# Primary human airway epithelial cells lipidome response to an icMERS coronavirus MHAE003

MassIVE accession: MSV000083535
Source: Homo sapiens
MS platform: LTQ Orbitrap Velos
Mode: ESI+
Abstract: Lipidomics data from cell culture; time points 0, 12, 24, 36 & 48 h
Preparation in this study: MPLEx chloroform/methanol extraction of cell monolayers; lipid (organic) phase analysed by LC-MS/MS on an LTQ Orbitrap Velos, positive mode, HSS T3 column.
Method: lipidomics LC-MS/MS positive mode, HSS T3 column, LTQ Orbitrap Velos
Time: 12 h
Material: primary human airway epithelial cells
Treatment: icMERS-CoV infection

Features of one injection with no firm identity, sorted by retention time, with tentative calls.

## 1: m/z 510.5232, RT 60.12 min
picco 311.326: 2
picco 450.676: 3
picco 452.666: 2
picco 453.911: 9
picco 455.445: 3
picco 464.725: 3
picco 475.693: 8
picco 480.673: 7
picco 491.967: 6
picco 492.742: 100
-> Reads as inorganic or metal-containing ion.

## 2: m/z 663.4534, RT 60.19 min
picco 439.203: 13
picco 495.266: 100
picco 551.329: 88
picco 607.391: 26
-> Likely Tris(2,4-di-tert-butylphenyl)phosphate, CC(C)(C)c1ccc(OP(=O)(Oc2ccc(C(C)(C)C)cc2C(C)(C)C)Oc2ccc(C(C)(C)C)cc2C(C)(C)C)c(C(C)(C)C)c1 (C42H63O4P, [M+H]+).
Peak assignments: 607.391 C38H56O4P+; 551.329 C34H48O4P+; 495.266 C30H40O4P+; 439.203 C26H32O4P+
Chance of each structure for C42H63O4P [M+H]+: Tris(2,4-di-tert-butylphenyl)phosphate, CC(C)(C)c1ccc(OP(=O)(Oc2ccc(C(C)(C)C)cc2C(C)(C)C)Oc2ccc(C(C)(C)C)cc2C(C)(C)C)c(C(C)(C)C)c1: 80%; tris(3,5-ditert-butylphenyl) phosphate, CC(C)(C)c1cc(OP(=O)(Oc2cc(C(C)(C)C)cc(C(C)(C)C)c2)Oc2cc(C(C)(C)C)cc(C(C)(C)C)c2)cc(C(C)(C)C)c1: 4%; something else: 16%

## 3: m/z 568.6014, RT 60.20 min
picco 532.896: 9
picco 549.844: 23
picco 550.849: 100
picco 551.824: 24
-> Composition C37H78NO2+; not identified further. This scan alone may not settle the call.

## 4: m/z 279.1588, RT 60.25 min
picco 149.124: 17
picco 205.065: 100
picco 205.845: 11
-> Tentative composition C16H23O4+. Some main peaks are unassigned, so the spectrum may be mixed.

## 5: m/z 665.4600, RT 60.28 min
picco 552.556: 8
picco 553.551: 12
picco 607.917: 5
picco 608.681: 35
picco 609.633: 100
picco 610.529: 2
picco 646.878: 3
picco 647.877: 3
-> Tentative composition C42H64O4P+. What was isolated is the M+2 isotope of that ion.

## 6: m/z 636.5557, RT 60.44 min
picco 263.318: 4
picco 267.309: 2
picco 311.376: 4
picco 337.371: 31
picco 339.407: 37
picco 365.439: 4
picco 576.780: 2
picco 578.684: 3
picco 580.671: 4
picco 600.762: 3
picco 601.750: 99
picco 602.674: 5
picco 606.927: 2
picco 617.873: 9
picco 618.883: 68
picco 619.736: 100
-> Reads as inorganic or metal-containing ion.

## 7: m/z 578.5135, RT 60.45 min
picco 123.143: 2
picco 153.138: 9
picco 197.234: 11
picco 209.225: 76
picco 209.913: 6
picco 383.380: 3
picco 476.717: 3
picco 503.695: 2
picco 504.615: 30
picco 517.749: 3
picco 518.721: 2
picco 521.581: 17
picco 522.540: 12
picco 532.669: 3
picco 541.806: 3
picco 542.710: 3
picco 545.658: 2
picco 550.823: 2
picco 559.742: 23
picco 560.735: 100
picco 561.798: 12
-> Reads as inorganic or metal-containing ion.

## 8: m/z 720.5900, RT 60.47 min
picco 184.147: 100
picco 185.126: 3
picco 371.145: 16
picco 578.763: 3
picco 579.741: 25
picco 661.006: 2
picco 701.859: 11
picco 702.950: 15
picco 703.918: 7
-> Tentative composition C40H83NO7P+. This scan alone may not settle the call.

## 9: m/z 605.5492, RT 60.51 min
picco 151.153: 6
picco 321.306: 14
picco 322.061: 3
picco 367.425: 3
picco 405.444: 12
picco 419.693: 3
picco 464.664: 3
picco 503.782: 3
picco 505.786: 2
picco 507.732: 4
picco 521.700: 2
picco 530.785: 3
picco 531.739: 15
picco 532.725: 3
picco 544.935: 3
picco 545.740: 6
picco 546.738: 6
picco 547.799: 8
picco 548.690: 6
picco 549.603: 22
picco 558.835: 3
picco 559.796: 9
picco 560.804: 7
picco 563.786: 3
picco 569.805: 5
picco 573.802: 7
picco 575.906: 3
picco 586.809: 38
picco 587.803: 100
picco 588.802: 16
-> Tentative composition C39H73O4+.

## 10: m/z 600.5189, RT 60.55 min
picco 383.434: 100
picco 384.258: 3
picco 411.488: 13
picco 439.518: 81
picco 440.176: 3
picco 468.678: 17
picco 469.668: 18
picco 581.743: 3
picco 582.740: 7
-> Composition C35H70NO6+; not identified further. This scan alone may not settle the call.

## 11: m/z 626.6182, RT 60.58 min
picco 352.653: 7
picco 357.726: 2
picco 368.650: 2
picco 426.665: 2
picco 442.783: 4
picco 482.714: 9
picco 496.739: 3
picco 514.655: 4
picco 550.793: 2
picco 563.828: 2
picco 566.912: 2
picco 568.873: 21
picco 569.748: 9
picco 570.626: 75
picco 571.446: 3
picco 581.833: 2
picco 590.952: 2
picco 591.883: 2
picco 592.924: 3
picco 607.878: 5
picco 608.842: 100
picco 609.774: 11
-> Reads as inorganic or metal-containing ion.

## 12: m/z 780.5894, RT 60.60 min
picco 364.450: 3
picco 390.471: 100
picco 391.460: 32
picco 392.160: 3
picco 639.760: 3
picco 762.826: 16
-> Tentative composition C45H83NO7P+. Some main peaks are unassigned, so the spectrum may be mixed.

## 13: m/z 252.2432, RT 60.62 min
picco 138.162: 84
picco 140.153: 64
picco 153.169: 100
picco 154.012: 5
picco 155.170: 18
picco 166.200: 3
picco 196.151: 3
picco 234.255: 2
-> Composition C15H30N3+; not identified further. This scan alone may not settle the call. Some main peaks are unassigned, so the spectrum may be mixed.

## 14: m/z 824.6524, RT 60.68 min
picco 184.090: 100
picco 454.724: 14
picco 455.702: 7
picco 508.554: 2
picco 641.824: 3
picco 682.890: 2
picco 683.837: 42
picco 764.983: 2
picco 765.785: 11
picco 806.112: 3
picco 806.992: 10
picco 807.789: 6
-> Tentative composition C48H91NO7P+. This scan alone may not settle the call.

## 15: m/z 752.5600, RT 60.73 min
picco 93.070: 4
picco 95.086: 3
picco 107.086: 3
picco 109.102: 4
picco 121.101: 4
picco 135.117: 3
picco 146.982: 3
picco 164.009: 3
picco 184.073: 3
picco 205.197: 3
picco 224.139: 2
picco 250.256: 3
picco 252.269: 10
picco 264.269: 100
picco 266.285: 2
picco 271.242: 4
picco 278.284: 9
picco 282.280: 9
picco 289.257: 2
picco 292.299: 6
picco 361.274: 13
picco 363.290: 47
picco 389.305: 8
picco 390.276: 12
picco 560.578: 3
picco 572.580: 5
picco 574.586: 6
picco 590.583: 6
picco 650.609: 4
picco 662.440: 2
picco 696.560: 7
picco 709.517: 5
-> Tentative composition C43H79NO7P+.
Peak assignments: 709.517 C41H74O7P+; 572.580 C39H74NO+; 390.276 C20H41NO4P+; 389.305 C25H41O3+; 363.290 C23H39O3+; 361.274 C23H37O3+; 292.299 C20H38N+; 282.280 C18H36NO+; 278.284 C19H36N+; 264.269 C18H34N+; 252.269 C17H34N+; 121.101 C9H13+
